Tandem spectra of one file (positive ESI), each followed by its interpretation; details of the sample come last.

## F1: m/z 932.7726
strong (>30%): 189.1624 191.1793 205.1959 [C15H25+] 219.1751 [C15H23O+] 245.2242 395.3687 [C29H47+] 405.3496 [C30H45+] 423.3611 [C30H47O+] 483.3849 [C32H51O3+]
medium (5-30%): 121.1019 123.1169 163.1484 177.1639 [C13H21+] 201.1641 [C15H21+] 217.1600 [C15H21O+] 219.2079 259.2424 [C19H31+] 424.3659
ID: Ion formula probably C60H102NO6+. It comes off at 16.3 min.

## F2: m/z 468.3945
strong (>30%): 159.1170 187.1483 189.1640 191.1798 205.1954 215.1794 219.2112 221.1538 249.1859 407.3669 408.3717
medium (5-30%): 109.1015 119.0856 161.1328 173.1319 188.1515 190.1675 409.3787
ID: Mass differences fit C2H4O2 to 408.3717. By mass alone: 173.1319 C13H17+, 159.1170 C12H15+, 119.0856 C9H11+, 109.1015 C8H13+. No confident formula. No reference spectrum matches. It comes off at 16.2 min.

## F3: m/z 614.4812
strong (>30%): 217.1589 [C15H21O+] 405.3530 [C30H45+] 423.3631 [C30H47O+]
medium (5-30%): 95.0854 [C7H11+] 109.1018 [C8H13+] 175.1469 189.1633 191.1797 201.1640 [C15H21+] 203.1799 217.1958 [C16H25+] 219.1743 [C15H23O+] 406.3565 409.3841 [C30H49+] 424.3660 439.3547 [C30H47O2+] 579.4406 [C38H59O4+] 614.4863
ID: Ion formula probably C38H64NO5+. It comes off at 16.2 min.

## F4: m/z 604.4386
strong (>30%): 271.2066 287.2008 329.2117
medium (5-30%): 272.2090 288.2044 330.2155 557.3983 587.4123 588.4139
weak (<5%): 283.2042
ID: Formula candidates: C31H62N3O6S+ (score 0.09, explains 96%). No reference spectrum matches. It comes off at 16.2 min.

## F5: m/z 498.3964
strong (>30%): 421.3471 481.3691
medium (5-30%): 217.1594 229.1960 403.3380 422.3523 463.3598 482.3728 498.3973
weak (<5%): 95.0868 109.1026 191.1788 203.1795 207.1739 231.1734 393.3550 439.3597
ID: Ion formula probably C30H53NNaO3+. Another ion of the same compound would help confirm this. It comes off at 16.1 min.

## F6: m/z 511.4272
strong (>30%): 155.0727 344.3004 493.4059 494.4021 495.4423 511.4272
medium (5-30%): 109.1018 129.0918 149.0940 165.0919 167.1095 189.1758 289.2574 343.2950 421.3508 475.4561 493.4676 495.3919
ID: By mass alone: 165.0919 C10H13O2+, 129.0918 C7H13O2+, 109.1018 C8H13+. No confident formula. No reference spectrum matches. It comes off at 16.1 min.

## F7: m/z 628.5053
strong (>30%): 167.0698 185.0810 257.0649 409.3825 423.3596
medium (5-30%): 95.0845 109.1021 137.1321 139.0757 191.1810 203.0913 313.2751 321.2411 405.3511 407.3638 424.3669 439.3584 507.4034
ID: By mass alone: 137.1321 C10H17+, 109.1021 C8H13+. No confident formula. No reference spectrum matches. It comes off at 16.4 min.

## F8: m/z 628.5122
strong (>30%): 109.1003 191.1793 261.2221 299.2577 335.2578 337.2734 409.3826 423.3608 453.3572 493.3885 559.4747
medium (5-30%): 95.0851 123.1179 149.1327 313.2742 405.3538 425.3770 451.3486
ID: By mass alone: 109.1003 C8H13+, 95.0851 C7H11+. No confident formula. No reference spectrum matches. It comes off at 16.4 min.

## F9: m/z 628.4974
strong (>30%): 187.0964 [C9H15O4+] 423.3627 [C30H47O+] 425.3759 [C30H49O+]
medium (5-30%): 95.0870 137.1337 149.1325 163.1503 169.0871 191.1802 205.1969 299.2580 [C18H35O3+] 335.2582 [C21H35O3+] 367.3369 [C27H43+] 405.3524 [C30H45+] 407.3640 408.3701 424.3688 593.4590 [C39H61O4+]
ID: Ion C39H66NO5+, likely [M+NH4]+ of C39H62O5; structure open. Class: Prenol lipids. It comes off at 16.1 min.
Possible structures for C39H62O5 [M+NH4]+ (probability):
  C=C(C)C1CCC2(COC(=O)CC3(CC(=O)O)CCCC3)CCC3(C)C(CCC4C5(C)CCC(O)C(C)(C)C5CCC43C)C12, p=0.13
  CC(C)C1CCC2(C=O)CCC3(C)C(CCC4C5(C)CCC(OC(=O)CC6(CC(=O)O)CCCC6)C(C)(C)C5CCC43C)C12, p=0.07
  C=C(C)C1CCC2(CC=O)CCC3(C)C(CCC4C5(C)CCC(OC(=O)CC(C)(C)CC(=O)OC)C(C)(C)C5CCC43C)C12, p=0.04
  other, p=0.76

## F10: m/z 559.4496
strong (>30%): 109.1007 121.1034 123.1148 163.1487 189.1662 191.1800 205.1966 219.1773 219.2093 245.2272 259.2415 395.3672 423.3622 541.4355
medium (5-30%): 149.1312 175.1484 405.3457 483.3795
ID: Ion formula probably C34H59N2O4+. It comes off at 16.3 min.

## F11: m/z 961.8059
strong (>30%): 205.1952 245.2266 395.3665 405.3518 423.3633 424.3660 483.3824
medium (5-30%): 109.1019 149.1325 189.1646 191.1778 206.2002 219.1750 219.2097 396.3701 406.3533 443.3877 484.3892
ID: By mass alone: 109.1019 C8H13+. No confident formula. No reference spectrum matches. It comes off at 16.3 min.

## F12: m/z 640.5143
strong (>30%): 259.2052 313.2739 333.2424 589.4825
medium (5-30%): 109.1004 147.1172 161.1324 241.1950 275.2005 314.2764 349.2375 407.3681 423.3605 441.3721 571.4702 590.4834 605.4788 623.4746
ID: By mass alone: 147.1172 C11H15+, 109.1004 C8H13+. No confident formula. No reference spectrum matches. It comes off at 16.2 min.

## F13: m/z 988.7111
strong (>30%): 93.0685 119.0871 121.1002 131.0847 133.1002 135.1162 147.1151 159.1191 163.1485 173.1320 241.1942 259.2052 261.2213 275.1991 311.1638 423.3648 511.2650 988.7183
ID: By mass alone: 173.1320 C13H17+, 131.0847 C10H11+. No confident formula. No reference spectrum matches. It comes off at 16.4 min.

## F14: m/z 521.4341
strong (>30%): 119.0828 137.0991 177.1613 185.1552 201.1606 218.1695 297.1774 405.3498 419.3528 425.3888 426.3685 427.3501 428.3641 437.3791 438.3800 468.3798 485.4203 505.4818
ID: Ion formula probably C31H57N2O4+. A better scan would help confirm this. It comes off at 16.2 min.

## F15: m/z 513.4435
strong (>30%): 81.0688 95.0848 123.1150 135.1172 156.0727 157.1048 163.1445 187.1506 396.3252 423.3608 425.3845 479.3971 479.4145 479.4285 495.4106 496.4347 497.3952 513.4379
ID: By mass alone: 95.0848 C7H11+. No confident formula. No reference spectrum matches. It comes off at 16.4 min.

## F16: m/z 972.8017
strong (>30%): 205.1952 [C15H25+] 245.2274 [C18H29+] 395.3670 [C29H47+] 405.3504 [C30H45+] 423.3631 [C30H47O+] 483.3823 [C32H51O3+]
medium (5-30%): 109.1014 [C8H13+] 121.1023 123.1163 149.1316 163.1487 175.1468 189.1643 191.1795 219.1742 [C15H23O+] 219.2105 [C16H27+] 259.2417 [C19H31+] 424.3654
ID: Ion formula probably C63H106NO6+. It comes off at 16.3 min.

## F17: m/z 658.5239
strong (>30%): 139.1113 [C9H15O+] 229.1438 [C12H21O4+] 313.2724 [C19H37O3+] 467.3715 [C28H51O5+]
medium (5-30%): 109.1019 [C8H13+] 137.1337 155.1076 [C9H15O2+] 173.1182 [C9H17O3+] 203.1784 215.0933 [C13H13NO2+•] 217.1938 [C16H25+] 314.2787 385.2591 [C21H37O6+] 407.3688 409.3839 441.3715 442.3777 623.4904 [C37H67O7+]
ID: Ion formula probably C37H72NO8+. It comes off at 16.5 min.

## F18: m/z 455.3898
strong (>30%): 217.1953 [C16H25+] 423.3630 [C30H47O+] 455.3867 [precursor]
medium (5-30%): 95.0858 [C7H11+] 109.1014 [C8H13+] 121.1000 123.1170 137.0968 [C9H13O+] 155.1064 [C9H15O2+] 163.1493 203.1808 205.1589 [C14H21O+] 205.1937 329.2829 [C23H37O+] 424.3666 437.4339 438.4374 439.3759
ID: Ion C31H51O2+, likely [M+H]+ of C31H50O2; structure open. Class: Prenol lipids. It comes off at 16.1 min.

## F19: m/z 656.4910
strong (>30%): 109.1008 [C8H13+] 297.2580 [C22H33+] 407.3691 [C30H47+] 439.3573 [C30H47O2+] 441.3728 [C30H49O2+]
medium (5-30%): 95.0854 [C7H11+] 121.1011 123.1172 135.1164 149.1337 187.1483 [C14H19+] 189.1638 191.1789 201.1632 [C15H21+] 203.1801 229.1940 [C17H25+] 325.2878 [C24H37+] 442.3764
ID: Ion formula probably C40H66NO6+. It comes off at 16.1 min.

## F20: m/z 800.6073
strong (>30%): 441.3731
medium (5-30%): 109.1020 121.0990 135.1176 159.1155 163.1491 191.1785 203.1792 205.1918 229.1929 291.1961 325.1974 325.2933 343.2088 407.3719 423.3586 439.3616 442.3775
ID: By mass alone: 109.1020 C8H13+. No confident formula. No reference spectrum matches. It comes off at 16.4 min.

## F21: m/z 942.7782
strong (>30%): 463.3797 [C29H51O4+]
medium (5-30%): 177.0918 [C11H13O2+] 445.3690 [C29H49O3+] 464.3825
weak (<5%): 427.3579 446.3727 480.4064
ID: Ion C58H104NO8+, likely [2M+NH4]+ of C29H50O4; structure open. Another ion of the same compound would help confirm this. It comes off at 16.2 min.

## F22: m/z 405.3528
strong (>30%): 405.3517 [precursor]
medium (5-30%): 109.1017 [C8H13+] 123.1173 137.1335 185.1328 [C14H17+] 187.1494 199.1483 [C15H19+]
weak (<5%): 95.0859 [C7H11+] 149.1326 151.1479 [C11H19+] 159.1174 [C12H15+] 165.1629 [C12H21+] 171.1180 179.1810 201.1630 [C15H21+] 213.1637 [C16H21+] 221.2254 [C16H29+] 227.1796 [C17H23+]
ID: Ion formula probably C30H45+. May be an in-source fragment. It comes off at 16.3 min.

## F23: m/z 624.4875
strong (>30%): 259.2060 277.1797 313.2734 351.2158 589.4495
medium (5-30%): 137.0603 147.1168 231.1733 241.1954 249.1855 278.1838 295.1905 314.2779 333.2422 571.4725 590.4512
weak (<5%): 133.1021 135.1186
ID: Mass differences fit H2O + NH3 to 589.4495. Formula candidates: C36H66NO7+ (score 0.63, explains 88%). Under C36H66NO7+: fragment formulas: 589.4495 C36H61O6+, 351.2158 C20H31O5+, 333.2422 C21H33O3+, 313.2734 C19H37O3+, 295.1905 C17H27O4+, 277.1797 C17H25O3+, 259.2060 C18H27O+, 249.1855 C16H25O2+, 241.1954 C18H25+, 231.1733 C16H23O+, 147.1168 C11H15+, 137.0603 C8H9O2+. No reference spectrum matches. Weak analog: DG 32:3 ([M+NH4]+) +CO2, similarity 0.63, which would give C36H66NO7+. It comes off at 16.4 min.

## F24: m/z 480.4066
strong (>30%): 403.3468 [C26H45NO2+•] 421.3464 445.3677 [C29H49O3+] 463.3784 [C29H51O4+]
medium (5-30%): 97.0652 [C6H9O+] 125.0590 [C7H9O2+] 127.0389 [C6H7O3+] 167.0701 [C9H11O3+] 217.1984 229.1963 [C17H25+] 319.3357 [C23H43+] 323.2739 337.3472 [C23H45O+] 464.3824
weak (<5%): 111.1170 [C8H15+] 177.0898 179.1799 [C13H23+] 427.3580 [C29H47O2+]
ID: Ion formula probably C29H54NO4+. It comes off at 16.1 min.

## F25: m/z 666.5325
strong (>30%): 259.2053 [C18H27O+] 333.2412 [C21H33O3+] 339.2900 [C21H39O3+] 533.4188 [C33H57O5+] 615.4971
medium (5-30%): 95.0854 [C7H11+] 121.1029 133.1010 147.1162 [C11H15+] 161.1319 241.1962 [C18H25+] 265.2533 [C18H33O+] 275.2002 [C18H27O2+] 340.2906 349.2384 [C21H33O4+] 573.4489 [C36H61O5+] 597.4935 616.5089
ID: Ion formula probably C39H72NO7+. It comes off at 16.5 min.

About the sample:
Source given for the study: eudicotyledons
Instrument: Maxis II q-TOF
Preparation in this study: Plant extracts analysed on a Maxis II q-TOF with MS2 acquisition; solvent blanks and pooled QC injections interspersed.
Study: Various plant parts
Repository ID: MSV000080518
